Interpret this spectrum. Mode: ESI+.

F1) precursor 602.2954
Abundant (over 50%): 70.0655 [C4H8N+],602.2955 [precursor] | Less abundant (10 to 50%): 505.2435,84.0811 [C5H10N+],201.1236 [C9H17N2O3+],263.1395 [C14H19N2O3+],116.0707 [C5H10NO2+],434.2054 [C23H29N3NaO4+ (loss of C8H12N2O2)],86.0967 [C5H12N+] | Low abundance (up to 10%): 459.2393 [C27H31N4O3+ (loss of C4H10NNaO3)],120.0809 [C8H10N+],335.1368 [C18H20N2NaO3+],142.0626 [C8H9NNa+],202.1261,264.1435,166.0861 [C9H12NO2+],183.1492 [C10H19N2O+],129.1022 [C6H13N2O+],72.0812 [C4H10N+],84.0447 [C4H6NO+],277.1170,401.2398 [C18H33N4O6+],100.0393 [C4H6NO2+],229.1545 [C11H21N2O3+],217.1350,406.0996,388.1963,334.6895,402.2379,565.1176,370.3258,136.0754,102.0914,71.0687,299.0513,373.2914
Assignment: Likely CC(NC(=O)C(NC(=O)C(Cc1ccccc1)NC(=O)C(N)Cc1ccccc1)C(C)C)C(=O)N1CCCC1C(=O)O or a close isomer (C31H41N5O6, [M+Na]+). Likely class: Polypeptides. This ion alone may not settle the call. It comes off at 239 s.

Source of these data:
Species named by the depositors: Bacteria
Mass spectrometer: Q Exactive
Strain: JB182
Title: Cheese culture extracts 20190516
MassIVE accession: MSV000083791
